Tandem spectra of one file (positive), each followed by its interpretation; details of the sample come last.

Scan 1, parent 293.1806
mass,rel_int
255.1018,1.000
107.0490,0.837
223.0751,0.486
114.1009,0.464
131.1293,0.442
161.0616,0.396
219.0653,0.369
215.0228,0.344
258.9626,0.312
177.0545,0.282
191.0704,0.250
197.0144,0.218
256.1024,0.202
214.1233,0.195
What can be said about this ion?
Mass differences fit C6H10O5 to 131.1293. Low-mass fragments fit 131.1293 C5H15N4+, 114.1009 C5H12N3+. RT = 2.9 min

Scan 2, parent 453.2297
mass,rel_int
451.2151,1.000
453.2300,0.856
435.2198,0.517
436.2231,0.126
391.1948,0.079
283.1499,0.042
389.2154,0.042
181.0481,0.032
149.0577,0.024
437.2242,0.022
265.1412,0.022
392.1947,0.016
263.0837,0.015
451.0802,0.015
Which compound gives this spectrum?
Formula candidates: C25H30FN4O3+ (92% of fragment height). Mass differences fit H2O to 435.2198. RT = 2.9 min

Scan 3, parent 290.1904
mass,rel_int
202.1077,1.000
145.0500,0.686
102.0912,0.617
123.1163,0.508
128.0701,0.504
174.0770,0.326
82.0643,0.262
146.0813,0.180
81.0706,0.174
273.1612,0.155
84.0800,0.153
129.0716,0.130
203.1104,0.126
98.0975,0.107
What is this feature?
Low-mass fragments fit 98.0975 C6H12N+, 84.0800 C5H10N+, 81.0706 C6H9+. Often a marker: 84.0800 (lysine or pipecolate immonium); isomers are possible. RT = 2.9 min

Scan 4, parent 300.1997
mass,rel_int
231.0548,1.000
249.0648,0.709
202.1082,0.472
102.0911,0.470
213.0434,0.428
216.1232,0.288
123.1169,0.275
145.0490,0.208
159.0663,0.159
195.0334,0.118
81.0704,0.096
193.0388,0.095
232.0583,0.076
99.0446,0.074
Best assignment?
Ion formula probably C12H30NO7+. The call may need more than this one scan. Some main peaks are unassigned, so the spectrum may be mixed. RT = 2.9 min

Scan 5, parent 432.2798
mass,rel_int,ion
133.0861,1.000,C6H13O3+
89.0596,0.749,C4H9O2+
177.1124,0.339,C8H17O4+
415.2545,0.163,C18H39O10+ loss of NH3
249.0649,0.104,
134.0899,0.079,
231.0547,0.067,
221.1387,0.048,C10H21O5+
87.0443,0.046,C4H7O2+
90.0638,0.043,
178.1171,0.042,
416.2563,0.034,
355.1363,0.032,
213.0427,0.031,
Best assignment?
Likely Nonaethylene glycol, OCCOCCOCCOCCOCCOCCOCCOCCOCCO (C18H38O10, [M+NH4]+). Likely class: Organooxygen compounds. (p = 0.85). RT = 2.9 min.
Chance of each structure for C18H38O10 [M+NH4]+: Nonaethylene glycol, OCCOCCOCCOCCOCCOCCOCCOCCOCCO 85% | not listed 15%

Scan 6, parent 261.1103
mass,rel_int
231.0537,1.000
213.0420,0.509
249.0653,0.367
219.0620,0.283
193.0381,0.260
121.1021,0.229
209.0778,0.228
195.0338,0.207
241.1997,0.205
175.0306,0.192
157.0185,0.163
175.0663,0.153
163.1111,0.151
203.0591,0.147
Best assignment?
Mass differences fit C3H6 to 219.0620. Low-mass fragments fit 121.1021 C9H13+. RT = 3.0 min

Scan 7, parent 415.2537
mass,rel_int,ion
202.1083,1.000,
89.0601,0.973,C4H9O2+
133.0861,0.719,C6H13O3+
145.0497,0.266,C6H9O4+
216.1226,0.234,
177.1133,0.231,C8H17O4+
249.0647,0.205,
123.1160,0.191,C9H15+
413.2156,0.164,
231.0533,0.160,
203.1100,0.108,
159.0644,0.082,C7H11O4+
233.0771,0.081,
261.1003,0.076,
What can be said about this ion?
Ion formula C18H39O10+; adduct and structure open. (p = 0.94). RT = 3.0 min

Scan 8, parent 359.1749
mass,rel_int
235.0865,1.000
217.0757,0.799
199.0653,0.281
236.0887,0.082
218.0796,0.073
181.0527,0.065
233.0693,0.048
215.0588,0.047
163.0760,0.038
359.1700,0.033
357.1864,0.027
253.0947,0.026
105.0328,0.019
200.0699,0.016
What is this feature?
Formula candidates: C15H27N4O4S+ (95% of fragment height). RT = 3.0 min

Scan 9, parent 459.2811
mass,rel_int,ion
133.0866,1.000,C6H13O3+
89.0602,0.896,C4H9O2+
177.1136,0.289,C8H17O4+
253.1433,0.148,
249.1143,0.138,C14H17O4+
235.0862,0.126,
227.1260,0.097,C12H19O4+
246.1367,0.092,
217.0757,0.090,
90.0638,0.087,
267.1595,0.076,
87.0452,0.071,C4H7O2+
134.0901,0.070,
253.1073,0.069,
Which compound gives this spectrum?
Likely decaethylene glycol, OCCOCCOCCOCCOCCOCCOCCOCCOCCOCCO (C20H42O11, [M+H]+). (p = 0.82). RT = 3.1 min.
Chance of each structure for C20H42O11 [M+H]+: decaethylene glycol, OCCOCCOCCOCCOCCOCCOCCOCCOCCOCCO 82% | not listed 18%

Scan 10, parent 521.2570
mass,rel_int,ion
521.2576,1.000,C22H42NaO12+ (precursor)
249.1151,0.195,C14H17O4+
133.0868,0.178,C6H13O3+
235.0856,0.151,
89.0595,0.134,C4H9O2+
359.1748,0.112,
267.1591,0.099,
177.1123,0.083,C8H17O4+
217.0762,0.064,
320.1030,0.061,
321.1316,0.053,
279.1219,0.045,
283.1516,0.043,
459.2822,0.034,
Best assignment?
Ion C22H42NaO12+, likely [M+Na]+ of C22H42O12; structure open. This ion alone may not settle the call. (p = 0.83). RT = 3.1 min

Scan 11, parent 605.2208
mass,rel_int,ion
605.2214,1.000,C28H38NaO13+ (precursor)
291.1224,0.114,
365.1368,0.059,C20H22NaO5+
249.1128,0.052,
337.1071,0.039,
250.1146,0.027,
181.0504,0.022,C9H9O4+
363.1237,0.021,
590.1981,0.021,
292.1269,0.021,
495.1571,0.020,
251.1222,0.018,
379.1121,0.017,C20H20NaO6+
256.0486,0.016,
What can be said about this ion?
[M+Na]+ of C28H38O13; a weak lead is Lyoniresinol 9'-glucoside, COc1cc(C2c3c(cc(OC)c(O)c3OC)CC(CO)C2COC2OC(CO)C(O)C(O)C2O)cc(OC)c1O or something close to it. (p = 0.67). RT = 3.1 min.
Chance of each structure for C28H38O13 [M+Na]+: Lyoniresinol 9'-glucoside, COc1cc(C2c3c(cc(OC)c(O)c3OC)CC(CO)C2COC2OC(CO)C(O)C(O)C2O)cc(OC)c1O 67% | Lyoniresinol 9-glucoside, COc1cc(C2c3c(cc(OC)c(O)c3OC)CC(COC3OC(CO)C(O)C(O)C3O)C2CO)cc(OC)c1O 3% | not listed 30%

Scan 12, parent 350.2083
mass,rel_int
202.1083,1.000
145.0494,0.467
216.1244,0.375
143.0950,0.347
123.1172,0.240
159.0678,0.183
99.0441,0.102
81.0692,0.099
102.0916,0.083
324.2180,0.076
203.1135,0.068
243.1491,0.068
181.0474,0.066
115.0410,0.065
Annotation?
Formula candidates: C16H33NO5P+ (90% of fragment height); C18H28N3O4+ (93% of fragment height). RT = 3.2 min

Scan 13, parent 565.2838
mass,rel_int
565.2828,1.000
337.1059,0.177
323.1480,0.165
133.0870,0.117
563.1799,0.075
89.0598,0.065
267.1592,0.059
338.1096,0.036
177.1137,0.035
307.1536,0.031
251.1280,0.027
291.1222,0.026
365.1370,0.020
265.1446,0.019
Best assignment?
Ion formula C24H46NaO13+; adduct and structure open. This ion alone may not settle the call. RT = 3.2 min

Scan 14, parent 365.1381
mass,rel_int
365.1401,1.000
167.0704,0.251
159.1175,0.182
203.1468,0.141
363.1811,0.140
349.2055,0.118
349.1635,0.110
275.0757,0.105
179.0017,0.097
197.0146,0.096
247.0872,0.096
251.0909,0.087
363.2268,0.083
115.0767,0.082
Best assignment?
Ion formula probably C20H22NaO5+. A better scan would help confirm this. RT = 3.2 min

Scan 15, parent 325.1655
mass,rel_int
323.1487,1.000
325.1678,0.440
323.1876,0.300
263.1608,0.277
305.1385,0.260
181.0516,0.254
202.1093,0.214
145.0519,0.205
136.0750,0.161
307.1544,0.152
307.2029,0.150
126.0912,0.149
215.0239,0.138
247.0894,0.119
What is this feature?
Ion formula probably C15H26NaO6+. This ion alone may not settle the call. RT = 3.2 min

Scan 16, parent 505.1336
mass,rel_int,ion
505.1338,1.000,C22H26NaO12+ (precursor)
181.0504,0.278,C9H9O4+
249.1135,0.113,C14H17O4+
265.1421,0.077,
293.1431,0.077,
162.0296,0.064,
267.1592,0.061,
495.1546,0.055,
443.1707,0.052,
291.0429,0.048,
182.0559,0.046,
365.0875,0.033,
261.1090,0.030,C13H18NaO4+
167.0716,0.029,C9H11O3+
Best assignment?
Ion formula probably C22H26NaO12+. A better scan would help confirm this. (p = 0.71). RT = 3.3 min.
Chance of each structure for C22H26O12 [M+Na]+: 4-Hydroxy-2-methoxyphenol 1-O-(6-O-syringoyl)glucoside, COc1cc(O)ccc1OC1OC(COC(=O)c2cc(OC)c(O)c(OC)c2)C(O)C(O)C1O 7% | COc1cc(OC2OC(COC(=O)c3cc(OC)c(O)c(OC)c3)C(O)C(O)C2O)ccc1O 6% | not listed 87%

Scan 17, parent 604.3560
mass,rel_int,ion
133.0868,1.000,C6H13O3+
181.0502,0.787,C9H9O4+
89.0599,0.738,C4H9O2+
249.1128,0.537,C14H17O4+
443.1675,0.425,
587.3291,0.379,C26H51O14+ loss of NH3
365.1404,0.366,
177.1133,0.326,C8H17O4+
155.0711,0.312,C8H11O3+
323.1477,0.293,C17H23O6+
337.1071,0.262,
307.1551,0.261,C17H23O5+
291.1200,0.250,
87.0450,0.208,C4H7O2+
What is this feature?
Ion C26H54NO14+, likely [M+NH4]+ of C26H50O14; structure open. A better scan would help confirm this. (p = 0.86). RT = 3.3 min

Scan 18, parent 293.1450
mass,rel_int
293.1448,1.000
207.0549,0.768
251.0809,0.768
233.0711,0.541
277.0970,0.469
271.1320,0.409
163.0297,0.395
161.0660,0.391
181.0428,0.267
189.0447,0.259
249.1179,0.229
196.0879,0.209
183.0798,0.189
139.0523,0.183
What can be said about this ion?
Likely calcium adduct ion: CaC15H25O3+. (p = 0.55). RT = 3.3 min

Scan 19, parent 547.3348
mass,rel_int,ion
133.0868,1.000,C6H13O3+
267.1582,0.852,C15H23O4+
89.0607,0.796,C4H9O2+
307.1534,0.656,
337.1073,0.532,
319.1077,0.350,
177.1131,0.347,C8H17O4+
249.1138,0.259,C14H17O4+
181.0507,0.171,C9H9O4+
305.1367,0.141,
545.2678,0.135,
263.0801,0.125,
301.0987,0.116,
338.1103,0.115,
Best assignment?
Likely dodecaethylene glycol, OCCOCCOCCOCCOCCOCCOCCOCCOCCOCCOCCOCCO (C24H50O13, [M+H]+). A better scan would help confirm this. (p = 0.76). RT = 3.3 min.
Chance of each structure for C24H50O13 [M+H]+: dodecaethylene glycol, OCCOCCOCCOCCOCCOCCOCCOCCOCCOCCOCCOCCO 76% | OCCOCCOCCOCCOCCOCCCCOCCOCCOCCOCCOCCOO 7% | not listed 17%

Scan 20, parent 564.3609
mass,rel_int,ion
133.0869,1.000,C6H13O3+
267.1586,0.951,C15H23O4+
89.0598,0.648,C4H9O2+
249.1145,0.463,C14H17O4+
323.1483,0.371,
177.1129,0.312,C8H17O4+
337.1069,0.254,
321.1328,0.171,
547.3326,0.145,C24H51O13+ loss of NH3
307.1526,0.124,C17H23O5+
268.1633,0.112,
181.0485,0.111,C9H9O4+
321.1667,0.109,
561.1823,0.102,
Best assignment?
Likely dodecaethylene glycol, OCCOCCOCCOCCOCCOCCOCCOCCOCCOCCOCCOCCO (C24H50O13, [M+NH4]+). (p = 0.73). RT = 3.3 min.
Chance of each structure for C24H50O13 [M+NH4]+: dodecaethylene glycol, OCCOCCOCCOCCOCCOCCOCCOCCOCCOCCOCCOCCO 73% | not listed 27%

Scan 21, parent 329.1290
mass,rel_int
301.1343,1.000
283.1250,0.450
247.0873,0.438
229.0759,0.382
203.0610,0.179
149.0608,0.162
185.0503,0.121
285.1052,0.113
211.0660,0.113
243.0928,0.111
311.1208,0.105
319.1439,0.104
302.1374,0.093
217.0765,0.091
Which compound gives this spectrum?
Formula candidates: C18H18FN2O3+ (89% of fragment height); C13H21N4O4S+ (89% of fragment height). The first would be C18H17FN2O3 as [M+H]+. If C18H18FN2O3+: assigned ions: 311.1208 C18H16FN2O2+, 301.1343 C17H18FN2O2+, 285.1052 C16H14FN2O2+, 283.1250 C17H16FN2O+, 211.0660 C13H8FN2+, 203.0610 C11H8FN2O+, 185.0503 C11H6FN2+. Mass differences fit H2O to 311.1208, CO to 301.1343, CH2O2 to 283.1250. RT = 3.4 min

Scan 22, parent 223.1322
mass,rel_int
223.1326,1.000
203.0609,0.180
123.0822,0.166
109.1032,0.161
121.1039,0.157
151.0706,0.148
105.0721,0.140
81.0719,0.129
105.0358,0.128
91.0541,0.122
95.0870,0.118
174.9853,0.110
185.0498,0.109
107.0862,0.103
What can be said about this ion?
Ion formula probably C13H19O3+. RT = 3.4 min

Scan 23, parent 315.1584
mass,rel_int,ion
149.0614,1.000,C9H9O2+
105.0344,0.320,C7H5O+
181.0502,0.130,C9H9O4+
245.0713,0.100,
167.0731,0.093,
164.0715,0.084,
150.0644,0.080,
263.0847,0.078,
240.0853,0.070,
136.0759,0.061,
227.0625,0.060,
252.1968,0.052,
270.2081,0.052,
195.1531,0.044,
What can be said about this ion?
Ion C19H23O4+, likely [M+H]+ of C19H22O4; structure open. A better scan would help confirm this. (p = 0.79). RT = 3.4 min.
Chance of each structure for C19H22O4 [M+H]+: 2-(4-butoxyphenoxy)ethyl benzoate, CCCCOc1ccc(OCCOC(=O)c2ccccc2)cc1 10% | 2-[2-(1-phenylethoxy)ethoxy]ethyl benzoate, CC(OCCOCCOC(=O)c1ccccc1)c1ccccc1 5% | 2-[1-(4-ethylphenoxy)ethoxy]ethyl benzoate, CCc1ccc(OC(C)OCCOC(=O)c2ccccc2)cc1 3% | not listed 82%

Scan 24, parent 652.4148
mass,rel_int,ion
133.0868,1.000,C6H13O3+
89.0604,0.510,C4H9O2+
337.1078,0.438,
177.1140,0.432,C8H17O4+
635.3875,0.230,C28H59O15+ loss of NH3
307.1539,0.132,C17H23O5+
652.4161,0.118,C28H62NO15+ (precursor)
221.1408,0.092,
353.1977,0.085,C19H29O6+
134.0901,0.083,
636.3918,0.078,
131.0714,0.075,C6H11O3+
87.0442,0.071,C4H7O2+
351.1820,0.056,C19H27O6+
Which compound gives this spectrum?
Tentatively HO-PEG14-OH, OCCOCCOCCOCCOCCOCCOCCOCCOCCOCCOCCOCCOCCOCCO (C28H58O15, [M+NH4]+). (p = 0.59). RT = 3.5 min.
Chance of each structure for C28H58O15 [M+NH4]+: HO-PEG14-OH, OCCOCCOCCOCCOCCOCCOCCOCCOCCOCCOCCOCCOCCOCCO 59% | not listed 41%

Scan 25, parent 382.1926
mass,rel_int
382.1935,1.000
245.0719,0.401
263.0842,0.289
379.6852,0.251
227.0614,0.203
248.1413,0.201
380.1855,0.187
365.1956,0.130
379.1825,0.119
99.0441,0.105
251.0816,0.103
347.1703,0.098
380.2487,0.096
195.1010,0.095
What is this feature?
Unassigned. RT = 3.5 min

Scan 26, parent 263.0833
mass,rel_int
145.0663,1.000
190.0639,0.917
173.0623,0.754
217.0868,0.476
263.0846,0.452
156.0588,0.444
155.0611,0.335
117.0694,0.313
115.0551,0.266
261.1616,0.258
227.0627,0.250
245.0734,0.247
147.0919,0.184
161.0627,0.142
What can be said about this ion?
Formula candidates: C13H12FN2O3+ (85% of fragment height). The first would be C13H11FN2O3 as [M+H]+. If C13H12FN2O3+: assigned ions: 245.0734 C13H10FN2O2+, 227.0627 C13H8FN2O+, 147.0919 C9H11N2+. Mass differences fit H2O to 245.0734, 2 H2O to 227.0627. RT = 3.5 min

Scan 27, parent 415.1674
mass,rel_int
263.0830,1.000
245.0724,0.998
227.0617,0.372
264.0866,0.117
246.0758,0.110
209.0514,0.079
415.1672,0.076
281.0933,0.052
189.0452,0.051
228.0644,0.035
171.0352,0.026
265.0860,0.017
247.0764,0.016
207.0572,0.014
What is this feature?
Formula candidates: C22H27N2O4S+ (100% of fragment height). RT = 3.5 min

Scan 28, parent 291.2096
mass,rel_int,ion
170.1194,1.000,C9H16NO2+
178.0884,0.786,C10H12NO2+
160.0775,0.329,C10H10NO+
132.0821,0.273,C9H10N+
152.1087,0.270,C9H14NO+
134.0980,0.147,C9H12N+
171.1237,0.094,
179.0919,0.063,
133.0880,0.055,
124.1131,0.055,C8H14N+
96.0452,0.047,C5H6NO+
150.0932,0.041,C9H12NO+
164.1464,0.040,
161.0807,0.039,
Annotation?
Ion formula probably C17H27N2O2+. A better scan would help confirm this. (p = 0.64). RT = 3.6 min

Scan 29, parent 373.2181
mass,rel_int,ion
170.0620,1.000,
149.0603,0.886,C9H9O2+
89.0609,0.597,C4H9O2+
133.0876,0.583,C6H13O3+
371.1630,0.518,
135.1182,0.443,C10H15+
193.1610,0.401,C13H21O+
353.1500,0.396,
211.1706,0.311,C13H23O2+
175.1511,0.274,
109.1007,0.271,C8H13+
233.1260,0.246,
249.1050,0.235,
107.0504,0.231,C7H7O+
Best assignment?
Ion formula C19H33O7+; adduct and structure open. A better scan would help confirm this. (p = 0.97). RT = 3.6 min

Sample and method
Sample origin: Homo sapiens
Mass spectrometer: impact
Sample metadata: material: Stool; method: C18 RP-UHPLC, positive mode, Bruker Maxis Impact
Dataset: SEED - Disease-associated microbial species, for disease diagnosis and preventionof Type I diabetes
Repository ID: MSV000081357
